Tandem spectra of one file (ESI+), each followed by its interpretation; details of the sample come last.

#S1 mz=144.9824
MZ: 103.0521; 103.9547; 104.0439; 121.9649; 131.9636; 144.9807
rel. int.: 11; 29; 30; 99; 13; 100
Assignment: Reads as inorganic or metal-containing ion. Estimated probability 0.80. It comes off at 9.8 min.

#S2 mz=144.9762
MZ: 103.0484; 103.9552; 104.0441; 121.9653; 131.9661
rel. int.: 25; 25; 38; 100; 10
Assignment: Reads as inorganic or metal-containing ion. A better scan would help confirm this. Estimated probability 0.53. It comes off at 9.0 min.

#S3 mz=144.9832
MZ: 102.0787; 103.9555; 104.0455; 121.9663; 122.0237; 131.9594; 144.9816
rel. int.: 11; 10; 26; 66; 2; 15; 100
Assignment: Ion formula C5H2N2NaS+; adduct and structure open. A better scan would help confirm this. Much of the strong signal is not assigned to this ion. It comes off at 9.1 min.

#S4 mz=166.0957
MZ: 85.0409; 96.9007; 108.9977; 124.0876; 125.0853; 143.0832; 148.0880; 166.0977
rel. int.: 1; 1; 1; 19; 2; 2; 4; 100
assignment: -; -; -; C6H10N3+ (C2H2O lost); -; -; C8H10N3+ (H2O lost); precursor
Assignment: Ion C8H12N3O+, likely [M+H]+ of C8H11N3O; structure open. Estimated probability 0.85. It comes off at 9.2 min.
Possible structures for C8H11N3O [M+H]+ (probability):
- CC(=O)Nc1ccc(C)c(N)n1 (in silico): 0.08
- CC(=O)Nc1cc(C)cc(N)n1 (in silico): 0.04
- CC(=O)Nc1nc(N)ccc1C (in silico): 0.03
- other: 0.85

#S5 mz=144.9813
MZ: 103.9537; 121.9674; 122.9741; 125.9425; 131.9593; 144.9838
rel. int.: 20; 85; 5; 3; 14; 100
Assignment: Reads as inorganic or metal-containing ion. Estimated probability 0.80. It comes off at 9.9 min.

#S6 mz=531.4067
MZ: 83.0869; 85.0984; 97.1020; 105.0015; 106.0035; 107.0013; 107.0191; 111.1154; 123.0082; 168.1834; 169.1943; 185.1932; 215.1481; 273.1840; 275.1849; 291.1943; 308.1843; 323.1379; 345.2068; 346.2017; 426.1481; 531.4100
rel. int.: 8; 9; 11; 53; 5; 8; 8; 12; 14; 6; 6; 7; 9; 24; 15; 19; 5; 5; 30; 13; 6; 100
assignment: -; -; C7H13+; C3H5O2S+; -; -; -; -; -; -; C12H25+; -; -; C18H25O2+; C14H27O5+; C18H27O3+; -; -; C18H33O4S+; -; -; precursor
Assignment: [M+H]+ of C30H58O5S; a weak lead is CCCCCCCCCCCCOC(=O)CCSCCC(=O)OCCCCCCC(O)CCCCC or something close to it. Likely class: Carboxylic acids and derivatives. Estimated probability 0.52. It comes off at 8.9 min.
Possible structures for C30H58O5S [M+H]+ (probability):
- CCCCCCCCCCCCOC(=O)CCSCCC(=O)OCCCCCCC(O)CCCCC: 0.52
- Didodecyl 3,3'-sulphinylbispropionate, CCCCCCCCCCCCOC(=O)CC[S+]([O-])CCC(=O)OCCCCCCCCCCCC: 0.14
- CCCCCCCCCCCCOC(=O)CCSCC(O)C(=O)OCCCCCCCCCCCC: 0.03
- other: 0.31

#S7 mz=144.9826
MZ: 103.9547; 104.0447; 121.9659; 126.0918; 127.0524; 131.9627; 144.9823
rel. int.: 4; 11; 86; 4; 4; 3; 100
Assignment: Reads as inorganic or metal-containing ion. Estimated probability 0.80. It comes off at 9.6 min.

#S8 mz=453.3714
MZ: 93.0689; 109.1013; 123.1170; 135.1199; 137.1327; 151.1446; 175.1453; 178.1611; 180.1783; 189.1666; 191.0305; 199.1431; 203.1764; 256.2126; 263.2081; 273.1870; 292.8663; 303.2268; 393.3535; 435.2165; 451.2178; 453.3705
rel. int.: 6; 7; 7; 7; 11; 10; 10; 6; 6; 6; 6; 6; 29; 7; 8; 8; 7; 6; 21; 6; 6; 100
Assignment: Ion formula probably C31H49O2+. It comes off at 8.8 min.

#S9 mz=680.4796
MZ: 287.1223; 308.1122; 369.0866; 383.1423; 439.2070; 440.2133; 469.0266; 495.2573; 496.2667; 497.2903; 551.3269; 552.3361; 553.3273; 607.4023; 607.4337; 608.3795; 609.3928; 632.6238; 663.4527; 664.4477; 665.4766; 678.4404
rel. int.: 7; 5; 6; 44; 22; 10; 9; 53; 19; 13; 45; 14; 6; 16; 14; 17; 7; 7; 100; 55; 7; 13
assignment: -; -; -; C22H24O4P+; -; -; -; -; -; -; C34H48O4P+; C34H49O4P+•; -; -; -; -; -; -; C42H64O4P+ (NH3 lost); C41H63NO4P+ (CH4 lost); -; -
Assignment: Ion formula probably C42H67NO4P+. Likely class: Organic phosphoric acids and derivatives. A better scan would help confirm this. Estimated probability 0.84. It comes off at 9.8 min.

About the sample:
Species: Homo sapiens
MS platform: maXis
Preparation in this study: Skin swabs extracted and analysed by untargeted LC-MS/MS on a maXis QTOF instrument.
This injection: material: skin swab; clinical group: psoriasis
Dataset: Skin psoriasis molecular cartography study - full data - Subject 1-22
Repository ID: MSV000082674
